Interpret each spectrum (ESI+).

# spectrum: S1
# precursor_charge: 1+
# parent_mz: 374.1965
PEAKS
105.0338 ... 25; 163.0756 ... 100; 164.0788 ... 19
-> C21H28NO5+; most likely C21H24O5 as [M+NH4]+. No structure assigned. RT 6.0 min.
Candidates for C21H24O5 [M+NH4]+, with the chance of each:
CC(COC(C)C(C)OC(=O)c1ccccc1)OC(=O)c1ccccc1 (in silico) (16%)
none of these (84%)
Assigned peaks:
163.0756 C10H11O2+
105.0338 C7H5O+

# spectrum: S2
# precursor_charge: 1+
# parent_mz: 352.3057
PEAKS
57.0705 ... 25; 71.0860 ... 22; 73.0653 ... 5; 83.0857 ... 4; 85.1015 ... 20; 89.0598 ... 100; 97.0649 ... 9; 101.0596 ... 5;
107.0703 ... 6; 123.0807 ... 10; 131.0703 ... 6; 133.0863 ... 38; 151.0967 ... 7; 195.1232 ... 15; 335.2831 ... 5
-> [M+NH4]+ of C18H38O5; a weak lead is 2-[2-[2-(2-decoxyethoxy)ethoxy]ethoxy]ethanol, CCCCCCCCCCOCCOCCOCCOCCO or something close to it. Likely class: Organooxygen compounds. RT 5.8 min.
Candidates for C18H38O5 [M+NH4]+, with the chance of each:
2-[2-[2-(2-decoxyethoxy)ethoxy]ethoxy]ethanol, CCCCCCCCCCOCCOCCOCCOCCO (57%)
2-[2-[2-[2-(8-methylnonoxy)ethoxy]ethoxy]ethoxy]ethanol, CC(C)CCCCCCCOCCOCCOCCOCCO (8%)
none of these (35%)
Assigned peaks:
195.1232 C8H19O5+
151.0967 C6H15O4+
131.0703 C6H11O3+
123.0807 C8H11O+
107.0703 C4H11O3+
101.0596 C5H9O2+
97.0649 C6H9O+
85.1015 C6H13+
83.0857 C6H11+
73.0653 C4H9O+
71.0860 C5H11+
57.0705 C4H9+

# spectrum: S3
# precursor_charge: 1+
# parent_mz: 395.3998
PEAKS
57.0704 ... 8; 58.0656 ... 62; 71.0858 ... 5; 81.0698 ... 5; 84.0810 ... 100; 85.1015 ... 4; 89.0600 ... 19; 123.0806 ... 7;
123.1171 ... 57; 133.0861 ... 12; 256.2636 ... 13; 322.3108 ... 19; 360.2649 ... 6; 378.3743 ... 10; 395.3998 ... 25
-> [M+H]+ of C25H50N2O; a weak lead is N-(2,2,6,6-tetramethylpiperidin-4-yl)hexadecanamide, CCCCCCCCCCCCCCCC(=O)NC1CC(C)(C)NC(C)(C)C1 or something close to it. RT 5.8 min.
Candidates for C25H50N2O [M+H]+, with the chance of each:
N-(2,2,6,6-tetramethylpiperidin-4-yl)hexadecanamide, CCCCCCCCCCCCCCCC(=O)NC1CC(C)(C)NC(C)(C)C1 (69%)
none of these (31%)
Assigned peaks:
395.3998 C25H51N2O+ (precursor)
378.3743 C25H48NO+ (NH3 lost)
322.3108 C21H40NO+ (C4H11N lost)
256.2636 C16H34NO+
123.1171 C9H15+
123.0806 C8H11O+
85.1015 C6H13+
84.0810 C5H10N+
81.0698 C6H9+
71.0858 C5H11+
58.0656 C3H8N+
57.0704 C4H9+

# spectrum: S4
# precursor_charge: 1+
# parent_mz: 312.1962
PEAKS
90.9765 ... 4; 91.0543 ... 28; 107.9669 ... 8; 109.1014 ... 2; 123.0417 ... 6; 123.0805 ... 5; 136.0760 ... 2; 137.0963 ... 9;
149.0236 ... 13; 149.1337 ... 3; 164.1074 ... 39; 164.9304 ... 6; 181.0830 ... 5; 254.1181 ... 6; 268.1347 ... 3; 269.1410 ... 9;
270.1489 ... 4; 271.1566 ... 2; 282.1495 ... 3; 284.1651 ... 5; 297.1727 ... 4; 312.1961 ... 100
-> [M+H]+ of C20H25NO2; a weak lead is CC1=CC(=O)C(C(C)C)=CC1=Nc1cc(C(C)C)c(O)cc1C or something close to it. RT 6.1 min.
Candidates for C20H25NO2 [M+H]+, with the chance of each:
CC1=CC(=O)C(C(C)C)=CC1=Nc1cc(C(C)C)c(O)cc1C (42%)
CC1=C(C)C(=Nc2c(C)c(C)c(O)c(C)c2C)C(C)=C(C)C1=O (5%)
none of these (53%)
Assigned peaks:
312.1961 C20H26NO2+ (precursor)
297.1727 C19H23NO2+•
284.1651 C18H22NO2+ (C2H4 lost)
282.1495 C18H20NO2+ (C2H6 lost)
270.1489 C17H20NO2+ (C3H6 lost)
269.1410 C17H19NO2+•
268.1347 C17H18NO2+ (C3H8 lost)
254.1181 C16H16NO2+ (C4H10 lost)
164.1074 C10H14NO+
149.1337 C11H17+
137.0963 C9H13O+
136.0760 C8H10NO+
123.0805 C8H11O+
109.1014 C8H13+
91.0543 C7H7+

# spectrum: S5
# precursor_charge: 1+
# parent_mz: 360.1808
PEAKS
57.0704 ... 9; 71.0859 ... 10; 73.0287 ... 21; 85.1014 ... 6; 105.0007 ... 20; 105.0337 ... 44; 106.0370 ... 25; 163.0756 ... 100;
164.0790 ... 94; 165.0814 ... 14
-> Likely Di(propylene glycol) dibenzoate, CC(COCC(C)OC(=O)c1ccccc1)OC(=O)c1ccccc1 or a close isomer (C20H22O5, [M+NH4]+). Likely class: Benzene and substituted derivatives. A better scan would help confirm this. RT 5.9 min.
Candidates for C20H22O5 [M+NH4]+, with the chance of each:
Di(propylene glycol) dibenzoate, CC(COCC(C)OC(=O)c1ccccc1)OC(=O)c1ccccc1 (25%)
2-(2-benzoyloxypropoxy)propyl benzoate, CC(COC(=O)c1ccccc1)OCC(C)OC(=O)c1ccccc1 (11%)
2-(1-benzoyloxypropan-2-yloxy)propyl benzoate, CC(COC(=O)c1ccccc1)OC(C)COC(=O)c1ccccc1 (4%)
3-(3-benzoyloxypropoxy)propyl benzoate, O=C(OCCCOCCCOC(=O)c1ccccc1)c1ccccc1 (4%)
none of these (56%)
Assigned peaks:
163.0756 C10H11O2+
105.0337 C7H5O+
85.1014 C6H13+
73.0287 C3H5O2+
71.0859 C5H11+
57.0704 C4H9+

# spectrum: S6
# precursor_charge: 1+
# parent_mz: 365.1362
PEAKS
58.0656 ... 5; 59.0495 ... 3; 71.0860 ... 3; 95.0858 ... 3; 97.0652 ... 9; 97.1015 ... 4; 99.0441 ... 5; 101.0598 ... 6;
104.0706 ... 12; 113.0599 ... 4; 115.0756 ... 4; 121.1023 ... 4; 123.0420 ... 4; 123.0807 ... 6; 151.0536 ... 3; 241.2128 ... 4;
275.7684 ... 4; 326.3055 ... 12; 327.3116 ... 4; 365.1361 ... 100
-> Ion formula probably C20H22NaO5+. A better scan would help confirm this. RT 5.8 min.
Candidates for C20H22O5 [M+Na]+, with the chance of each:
CCOc1cc2c(cc1OCC)C(c1ccccc1OC)OC(=O)C2 (19%)
2-(3,4-dipropoxybenzoyl)benzoic acid, CCCOc1ccc(C(=O)c2ccccc2C(=O)O)cc1OCCC (3%)
none of these (78%)
Assigned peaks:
365.1361 C20H22NaO5+ (precursor)
123.0807 C8H11O+
123.0420 C5H8NaO2+
121.1023 C9H13+
115.0756 C6H11O2+
113.0599 C6H9O2+
101.0598 C5H9O2+
99.0441 C5H7O2+
97.1015 C7H13+
97.0652 C6H9O+
95.0858 C7H11+
71.0860 C5H11+
59.0495 C3H7O+

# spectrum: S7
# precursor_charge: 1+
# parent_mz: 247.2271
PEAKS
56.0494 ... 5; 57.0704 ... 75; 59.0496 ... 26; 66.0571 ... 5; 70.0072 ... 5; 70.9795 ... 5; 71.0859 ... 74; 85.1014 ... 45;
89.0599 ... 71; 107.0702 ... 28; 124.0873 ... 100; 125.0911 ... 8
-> Composition C14H31O3+; not identified further. Likely class: Organooxygen compounds. RT 5.8 min.
Assigned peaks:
107.0702 C4H11O3+
85.1014 C6H13+
71.0859 C5H11+
59.0496 C3H7O+
57.0704 C4H9+

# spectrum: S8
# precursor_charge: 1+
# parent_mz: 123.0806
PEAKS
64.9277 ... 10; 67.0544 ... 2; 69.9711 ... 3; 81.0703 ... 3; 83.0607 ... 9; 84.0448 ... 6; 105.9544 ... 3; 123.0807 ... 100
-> Ion formula probably C8H11O+. A better scan would help confirm this. RT 5.9 min.

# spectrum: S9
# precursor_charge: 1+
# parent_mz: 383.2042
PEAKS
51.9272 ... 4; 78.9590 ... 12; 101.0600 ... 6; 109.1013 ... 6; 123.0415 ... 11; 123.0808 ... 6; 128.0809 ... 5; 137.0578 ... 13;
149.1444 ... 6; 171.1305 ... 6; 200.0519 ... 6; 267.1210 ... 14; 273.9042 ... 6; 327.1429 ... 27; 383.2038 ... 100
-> [M+Na]+ of C18H32O7; best candidate, uncertain: Tributyl citrate, CCCCOC(=O)CC(O)(CC(=O)OCCCC)C(=O)OCCCC. Likely class: Carboxylic acids and derivatives. RT 6.2 min.
Candidates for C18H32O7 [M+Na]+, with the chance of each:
Tributyl citrate, CCCCOC(=O)CC(O)(CC(=O)OCCCC)C(=O)OCCCC (56%)
C#CCOCCOCCOCCOCCOCCC(=O)OC(C)(C)C (5%)
tris(2-methylpropyl) 2-hydroxypropane-1,2,3-tricarboxylate, CC(C)COC(=O)CC(O)(CC(=O)OCC(C)C)C(=O)OCC(C)C (5%)
none of these (34%)
Assigned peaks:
383.2038 C18H32NaO7+ (precursor)
327.1429 C14H24NaO7+ (C4H8 lost)
267.1210 C12H20NaO5+
137.0578 C6H10NaO2+
123.0808 C8H11O+
123.0415 C5H8NaO2+
109.1013 C8H13+
101.0600 C5H9O2+

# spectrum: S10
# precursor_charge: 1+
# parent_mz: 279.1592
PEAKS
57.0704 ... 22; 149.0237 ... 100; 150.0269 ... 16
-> [M+H]+ of C16H22O4; a weak lead is Dibutyl phthalate, CCCCOC(=O)c1ccccc1C(=O)OCCCC or something close to it. RT 6.1 min.
Candidates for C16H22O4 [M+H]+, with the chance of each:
Dibutyl phthalate, CCCCOC(=O)c1ccccc1C(=O)OCCCC (55%)
Diisobutyl phthalate, CC(C)COC(=O)c1ccccc1C(=O)OCC(C)C (11%)
none of these (34%)
Assigned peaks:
149.0237 C8H5O3+
57.0704 C4H9+

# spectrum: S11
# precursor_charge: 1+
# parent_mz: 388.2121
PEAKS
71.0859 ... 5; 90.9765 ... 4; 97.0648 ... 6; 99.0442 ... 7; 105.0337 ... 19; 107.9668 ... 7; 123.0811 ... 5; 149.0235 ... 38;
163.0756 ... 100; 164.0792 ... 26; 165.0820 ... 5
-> Ion formula probably C22H30NO5+. RT 5.9 min.
Assigned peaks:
163.0756 C10H11O2+
149.0235 C8H5O3+
123.0811 C8H11O+
105.0337 C7H5O+
99.0442 C5H7O2+
97.0648 C6H9O+
71.0859 C5H11+

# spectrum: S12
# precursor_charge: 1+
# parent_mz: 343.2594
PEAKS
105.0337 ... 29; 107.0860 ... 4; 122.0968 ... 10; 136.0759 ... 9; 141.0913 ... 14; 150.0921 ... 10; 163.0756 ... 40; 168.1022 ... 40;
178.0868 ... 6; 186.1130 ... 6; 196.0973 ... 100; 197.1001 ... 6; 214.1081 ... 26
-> C18H35N2O4+; most likely C18H31NO4 as [M+NH4]+. No structure assigned. RT 6.1 min.
Assigned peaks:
214.1081 C10H16NO4+
186.1130 C9H16NO3+
178.0868 C10H12NO2+
168.1022 C9H14NO2+
163.0756 C10H11O2+
150.0921 C9H12NO+
141.0913 C8H13O2+
136.0759 C8H10NO+
122.0968 C8H12N+
107.0860 C8H11+
105.0337 C7H5O+

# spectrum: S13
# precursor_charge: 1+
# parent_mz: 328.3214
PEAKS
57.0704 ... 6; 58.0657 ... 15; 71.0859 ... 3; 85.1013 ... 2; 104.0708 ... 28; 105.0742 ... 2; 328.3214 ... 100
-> Likely carboxymethyl-hexadecyl-dimethylazanium, CCCCCCCCCCCCCCCC[N+](C)(C)CC(=O)[O-] or a close isomer (C20H41NO2, [M+H]+). RT 5.9 min.
Candidates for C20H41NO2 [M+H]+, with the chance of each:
carboxymethyl-hexadecyl-dimethylazanium, CCCCCCCCCCCCCCCC[N+](C)(C)CC(=O)[O-] (81%)
none of these (19%)
Assigned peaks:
328.3214 C20H42NO2+ (precursor)
104.0708 C4H10NO2+
85.1013 C6H13+
71.0859 C5H11+
58.0657 C3H8N+
57.0704 C4H9+

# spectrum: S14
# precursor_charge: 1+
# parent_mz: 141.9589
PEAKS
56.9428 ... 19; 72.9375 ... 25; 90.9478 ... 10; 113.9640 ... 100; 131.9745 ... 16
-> Reads as inorganic or metal-containing ion. RT 5.9 min.

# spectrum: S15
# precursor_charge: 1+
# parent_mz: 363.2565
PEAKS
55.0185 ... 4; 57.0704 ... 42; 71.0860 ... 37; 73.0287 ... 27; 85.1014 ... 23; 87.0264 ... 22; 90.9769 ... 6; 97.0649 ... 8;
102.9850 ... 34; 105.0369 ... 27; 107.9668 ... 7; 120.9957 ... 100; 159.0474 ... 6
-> C19H39O4S+; most likely C19H38O4S as [M+H]+. No structure assigned. RT 6.2 min.
Assigned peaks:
159.0474 C7H11O2S+
120.9957 C3H5O3S+
105.0369 C4H9OS+
102.9850 C3H3O2S+
97.0649 C6H9O+
87.0264 C4H7S+
85.1014 C6H13+
73.0287 C3H5O2+
71.0860 C5H11+
57.0704 C4H9+
55.0185 C3H3O+

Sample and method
Organism: Homo sapiens
Mass spectrometer: Q Exactive
Study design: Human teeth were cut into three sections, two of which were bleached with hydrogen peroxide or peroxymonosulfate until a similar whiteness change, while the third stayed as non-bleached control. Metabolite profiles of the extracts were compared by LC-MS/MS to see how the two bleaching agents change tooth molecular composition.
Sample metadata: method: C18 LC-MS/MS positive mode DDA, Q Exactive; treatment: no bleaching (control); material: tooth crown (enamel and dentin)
Data set: phase 3 300 human teeth samples
Tags: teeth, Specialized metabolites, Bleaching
